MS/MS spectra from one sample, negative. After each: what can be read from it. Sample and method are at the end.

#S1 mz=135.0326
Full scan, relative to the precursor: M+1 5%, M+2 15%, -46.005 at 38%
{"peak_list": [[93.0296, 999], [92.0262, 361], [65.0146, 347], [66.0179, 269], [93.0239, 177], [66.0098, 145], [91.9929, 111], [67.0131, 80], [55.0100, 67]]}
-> Precursor loses HNCO to 92.0262. Fragments: 92.0262 C4H2N3-, 65.0146 C3HN2-. Best ion formula, uncertain: C5H3N4O-. Much of the strong signal is not assigned to this ion. RT = 4.4 min CE 53.

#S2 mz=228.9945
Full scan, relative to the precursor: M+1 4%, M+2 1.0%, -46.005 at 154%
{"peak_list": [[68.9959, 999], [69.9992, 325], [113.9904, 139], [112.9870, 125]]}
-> The ion is C4H3F6O4-. Likely class: Organooxygen compounds. A better scan would help confirm this. RT = 5.0 min CE 53.

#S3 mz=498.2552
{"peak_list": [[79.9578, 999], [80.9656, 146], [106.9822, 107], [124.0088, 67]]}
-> Likely formula C25H41NO7S ([M-H]-, ion C25H40NO7S-). The spectrum may be mixed. RT = 3.4 min CE 53.
Structure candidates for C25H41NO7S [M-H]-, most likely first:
- CC(CC(=O)NCCS(=O)(=O)O)C1CCC2C3C(=O)CC4CC(O)CCC4(C)C3CC(O)C12C (in silico): 12%
- not listed: 88%

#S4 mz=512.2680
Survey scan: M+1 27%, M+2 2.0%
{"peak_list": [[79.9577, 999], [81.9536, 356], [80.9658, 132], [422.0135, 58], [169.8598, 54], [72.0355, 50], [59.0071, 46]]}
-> Likely formula C26H43NO7S ([M-H]-, ion C26H42NO7S-). Likely class: Steroids and steroid derivatives. RT = 3.9 min CE 53.
Structure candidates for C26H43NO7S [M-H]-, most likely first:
- CC(C=CC(=O)NCCS(=O)(=O)O)C1CCC2C3C(O)C(O)C4CC(O)CCC4(C)C3CCC12C: 15%
- CC(CCC(=O)NCCS(=O)(=O)O)C1CCC2C3C(O)C=C4CC(O)CCC4(C)C3CC(O)C12C (in silico): 3%
- not listed: 82%

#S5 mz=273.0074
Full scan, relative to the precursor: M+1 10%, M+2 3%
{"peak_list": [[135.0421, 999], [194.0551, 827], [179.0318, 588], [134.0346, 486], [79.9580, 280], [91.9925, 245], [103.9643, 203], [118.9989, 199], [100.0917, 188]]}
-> Likely formula C10H10O7S ([M-H]-, ion C10H9O7S-). Much of the strong signal is not assigned to this ion. RT = 2.7 min CE 53.

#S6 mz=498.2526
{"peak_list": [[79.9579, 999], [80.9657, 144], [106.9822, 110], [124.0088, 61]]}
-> Likely formula C25H41NO7S ([M-H]-, ion C25H40NO7S-). The spectrum may be mixed. RT = 3.4 min CE 53.
Structure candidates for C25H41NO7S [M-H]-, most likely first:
- CC(CC(=O)NCCS(=O)(=O)O)C1CCC2C3C(=O)CC4CC(O)CCC4(C)C3CC(O)C12C (in silico): 12%
- not listed: 88%

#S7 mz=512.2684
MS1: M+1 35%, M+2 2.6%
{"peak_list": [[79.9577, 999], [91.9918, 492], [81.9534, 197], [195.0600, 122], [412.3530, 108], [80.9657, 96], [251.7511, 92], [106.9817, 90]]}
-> Likely formula C26H43NO7S ([M-H]-, ion C26H42NO7S-). Likely class: Steroids and steroid derivatives. A better scan would help confirm this. RT = 3.7 min CE 53.
Structure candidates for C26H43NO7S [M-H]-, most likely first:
- CC(C=CC(=O)NCCS(=O)(=O)O)C1CCC2C3C(O)C(O)C4CC(O)CCC4(C)C3CCC12C: 12%
- CC(CCC(=O)NCCS(=O)(=O)O)C1CCC2C3C(O)C=C4CC(O)CCC4(C)C3CC(O)C12C (in silico): 3%
- not listed: 85%

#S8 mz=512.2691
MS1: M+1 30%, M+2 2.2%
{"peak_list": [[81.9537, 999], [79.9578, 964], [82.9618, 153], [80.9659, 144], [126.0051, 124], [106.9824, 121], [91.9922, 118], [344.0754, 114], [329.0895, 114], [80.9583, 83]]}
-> Main product ions: 126.0051 CH4NO6-, 80.9659 HO3S-. Likely formula C26H43NO7S ([M-H]-, ion C26H42NO7S-). Much of the strong signal is not assigned to this ion. RT = 4.1 min CE 53.

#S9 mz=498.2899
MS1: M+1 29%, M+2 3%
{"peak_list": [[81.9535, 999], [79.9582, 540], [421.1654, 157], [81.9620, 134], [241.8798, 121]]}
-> Best ion formula, uncertain: C26H44NO6S-. Much of the strong signal is not assigned to this ion. RT = 4.2 min CE 53.

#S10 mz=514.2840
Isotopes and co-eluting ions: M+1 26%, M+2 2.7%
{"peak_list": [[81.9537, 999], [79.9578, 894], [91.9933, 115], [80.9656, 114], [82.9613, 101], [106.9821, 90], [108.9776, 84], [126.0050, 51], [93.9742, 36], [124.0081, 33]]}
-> Fragment formulas: 108.9776 CHO6-, 80.9656 HO3S-. Best ion formula, uncertain: C26H44NO7S-. Likely class: Steroids and steroid derivatives. RT = 5.1 min CE 53.

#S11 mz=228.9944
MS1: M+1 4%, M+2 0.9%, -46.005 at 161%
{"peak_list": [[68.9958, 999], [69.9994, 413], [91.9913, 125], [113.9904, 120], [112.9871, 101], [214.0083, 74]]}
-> The ion is C4H3F6O4-. Likely class: Organooxygen compounds. A better scan would help confirm this. RT = 4.2 min CE 53.

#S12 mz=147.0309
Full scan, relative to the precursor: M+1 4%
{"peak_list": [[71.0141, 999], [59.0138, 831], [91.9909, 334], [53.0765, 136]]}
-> Fragments: 71.0141 C3H3O2-, 59.0138 C2H3O2-. Best ion formula, uncertain: C5H7O5-. RT = 4.7 min CE 53.

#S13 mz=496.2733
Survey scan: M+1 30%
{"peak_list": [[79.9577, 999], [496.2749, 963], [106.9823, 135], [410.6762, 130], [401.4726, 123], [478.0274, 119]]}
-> Best ion formula, uncertain: C26H42NO6S-. RT = 3.1 min CE 53.

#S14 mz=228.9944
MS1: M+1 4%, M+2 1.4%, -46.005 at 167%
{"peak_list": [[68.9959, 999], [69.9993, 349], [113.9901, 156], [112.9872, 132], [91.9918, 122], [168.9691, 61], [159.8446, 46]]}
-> The ion is C4H3F6O4-. Likely class: Organooxygen compounds. A better scan would help confirm this. RT = 5.4 min CE 53.

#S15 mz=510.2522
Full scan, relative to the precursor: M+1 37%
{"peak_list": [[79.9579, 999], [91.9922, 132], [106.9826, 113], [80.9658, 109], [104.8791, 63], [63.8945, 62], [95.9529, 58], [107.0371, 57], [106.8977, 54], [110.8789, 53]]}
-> Best ion formula, uncertain: C26H40NO7S-. Likely class: Steroids and steroid derivatives. RT = 2.6 min CE 53.

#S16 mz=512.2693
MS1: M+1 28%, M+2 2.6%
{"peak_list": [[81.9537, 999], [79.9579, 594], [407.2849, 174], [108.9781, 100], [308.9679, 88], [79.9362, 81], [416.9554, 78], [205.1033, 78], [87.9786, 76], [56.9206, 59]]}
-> Best ion formula, uncertain: C26H42NO7S-. A better scan would help confirm this. Much of the strong signal is not assigned to this ion. RT = 4.2 min CE 53.

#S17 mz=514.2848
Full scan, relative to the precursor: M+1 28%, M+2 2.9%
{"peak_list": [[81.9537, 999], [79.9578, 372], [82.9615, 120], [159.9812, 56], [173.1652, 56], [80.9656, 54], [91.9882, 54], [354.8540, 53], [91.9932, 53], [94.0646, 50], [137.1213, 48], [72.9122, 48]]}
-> Best ion formula, uncertain: C26H44NO7S-. Much of the strong signal is not assigned to this ion. RT = 5.2 min CE 53.

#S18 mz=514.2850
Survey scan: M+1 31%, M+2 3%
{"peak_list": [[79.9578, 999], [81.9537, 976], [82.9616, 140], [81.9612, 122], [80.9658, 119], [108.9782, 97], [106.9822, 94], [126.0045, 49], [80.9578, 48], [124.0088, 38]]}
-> Fragments: 126.0045 CH4NO6-, 108.9782 CHO6-, 80.9658 HO3S-. Likely Taurocholic acid, CC(CCC(=O)NCCS(=O)(=O)O)C1CCC2C3C(O)CC4CC(O)CCC4(C)C3CC(O)C12C or a close isomer (C26H45NO7S, [M-H]-). Much of the strong signal is not assigned to this ion. RT = 5.5 min CE 53.

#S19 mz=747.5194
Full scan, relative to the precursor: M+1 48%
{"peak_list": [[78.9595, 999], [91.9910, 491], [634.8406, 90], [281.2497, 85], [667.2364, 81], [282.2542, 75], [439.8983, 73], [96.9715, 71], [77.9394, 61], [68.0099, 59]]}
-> Probably PA 36:1, C39H75O8P, as [M+HCOO]-. A better scan would help confirm this. RT = 4.5 min CE 53.

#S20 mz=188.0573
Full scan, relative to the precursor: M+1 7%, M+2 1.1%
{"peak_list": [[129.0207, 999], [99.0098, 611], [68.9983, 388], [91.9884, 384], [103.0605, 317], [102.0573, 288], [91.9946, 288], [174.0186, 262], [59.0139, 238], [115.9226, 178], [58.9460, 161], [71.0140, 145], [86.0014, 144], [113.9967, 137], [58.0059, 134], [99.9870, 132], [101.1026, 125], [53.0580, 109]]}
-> Precursor loses C3H2O3 to 102.0573, C5H7NO3 to 59.0139. Low-mass fragments fit 71.0140 C3H3O2-, 59.0139 C2H3O2-. RT = 3.4 min CE 53.

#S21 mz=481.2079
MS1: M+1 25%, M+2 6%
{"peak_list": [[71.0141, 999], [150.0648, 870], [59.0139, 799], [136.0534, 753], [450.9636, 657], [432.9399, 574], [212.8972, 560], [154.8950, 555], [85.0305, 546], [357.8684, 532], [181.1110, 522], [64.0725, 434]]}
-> Main product ions: 85.0305 C4H5O2-, 71.0141 C3H3O2-, 59.0139 C2H3O2-. Best ion formula, uncertain: C24H33O10-. Much of the strong signal is not assigned to this ion. RT = 2.9 min CE 53.

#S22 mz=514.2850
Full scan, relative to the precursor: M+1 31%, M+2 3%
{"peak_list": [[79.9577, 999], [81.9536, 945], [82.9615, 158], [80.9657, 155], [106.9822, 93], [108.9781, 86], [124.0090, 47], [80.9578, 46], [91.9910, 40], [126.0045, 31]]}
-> Fragment formulas: 108.9781 CHO6-, 80.9657 HO3S-. Likely Taurocholic acid, CC(CCC(=O)NCCS(=O)(=O)O)C1CCC2C3C(O)CC4CC(O)CCC4(C)C3CC(O)C12C or a close isomer (C26H45NO7S, [M-H]-). Likely class: Steroids and steroid derivatives. RT = 5.5 min CE 53.
Structure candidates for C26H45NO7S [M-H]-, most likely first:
- taurohyocholic acid, CC(CCC(=O)NCCS(=O)(=O)O)C1CCC2C3C(O)C(O)C4CC(O)CCC4(C)C3CCC12C: 7%
- Taurocholic acid, CC(CCC(=O)NCCS(=O)(=O)O)C1CCC2C3C(O)CC4CC(O)CCC4(C)C3CC(O)C12C: 6%
- CC(CCC(=O)NCCS(=O)(=O)O)C1CCC2C3(O)CCC4CC(O)CCC4(C)C3CC(O)C12C: 4%
- not listed: 83%

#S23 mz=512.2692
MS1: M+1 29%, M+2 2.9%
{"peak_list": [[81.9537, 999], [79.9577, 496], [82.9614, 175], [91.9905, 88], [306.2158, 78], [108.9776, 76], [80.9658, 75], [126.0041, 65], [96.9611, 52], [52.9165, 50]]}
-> Peaks explained: 126.0041 CH4NO6-, 108.9776 CHO6-, 96.9611 HO4S-, 80.9658 HO3S-. Likely formula C26H43NO7S ([M-H]-, ion C26H42NO7S-). Much of the strong signal is not assigned to this ion. RT = 3.1 min CE 53.

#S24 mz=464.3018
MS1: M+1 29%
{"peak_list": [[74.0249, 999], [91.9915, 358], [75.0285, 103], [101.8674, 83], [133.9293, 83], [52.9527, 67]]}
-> Likely glycocholic acid, CC(CCC(=O)NCC(=O)O)C1CCC2C3C(O)CC4CC(O)CCC4(C)C3CC(O)C12C or a close isomer (C26H43NO6, [M-H]-). Likely class: Steroids and steroid derivatives. A better scan would help confirm this. RT = 2.7 min CE 53.
Structure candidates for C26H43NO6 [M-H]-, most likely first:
- glycohyocholic acid, CC(CCC(=O)NCC(=O)O)C1CCC2C3C(O)C(O)C4CC(O)CCC4(C)C3CCC12C: 11%
- glycocholic acid, CC(CCC(=O)NCC(=O)O)C1CCC2C3C(O)CC4CC(O)CCC4(C)C3CC(O)C12C: 6%
- CC(CCC(=O)NCC(=O)O)C1CCC2C3CC(O)C4CC(O)CCC4(C)C3CC(O)C12C: 5%
- CC(CCC(=O)NCC(=O)O)C1CCC2C3(O)CCC4CC(O)CCC4(C)C3CC(O)C12C: 5%
- not listed: 73%

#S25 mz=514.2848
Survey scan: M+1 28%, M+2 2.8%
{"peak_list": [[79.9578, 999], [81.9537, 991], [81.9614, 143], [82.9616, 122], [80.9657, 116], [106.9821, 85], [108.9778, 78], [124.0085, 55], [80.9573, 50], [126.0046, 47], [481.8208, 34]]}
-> Main product ions: 108.9778 CHO6-, 80.9657 HO3S-. Likely Taurocholic acid, CC(CCC(=O)NCCS(=O)(=O)O)C1CCC2C3C(O)CC4CC(O)CCC4(C)C3CC(O)C12C or a close isomer (C26H45NO7S, [M-H]-). Much of the strong signal is not assigned to this ion. RT = 5.2 min CE 53.

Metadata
Acquired on: Thermo Q Exactive Orbitrap
Preparation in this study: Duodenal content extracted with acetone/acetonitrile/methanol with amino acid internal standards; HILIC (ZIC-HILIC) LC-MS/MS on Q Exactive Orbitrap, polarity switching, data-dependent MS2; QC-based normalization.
Sample metadata: run type: pooled QC; material: Duodenum; chromatography: HILIC; Merck SeQuant ZIC-HILIC (150 x 2.1 mm, 5 µm)
Study: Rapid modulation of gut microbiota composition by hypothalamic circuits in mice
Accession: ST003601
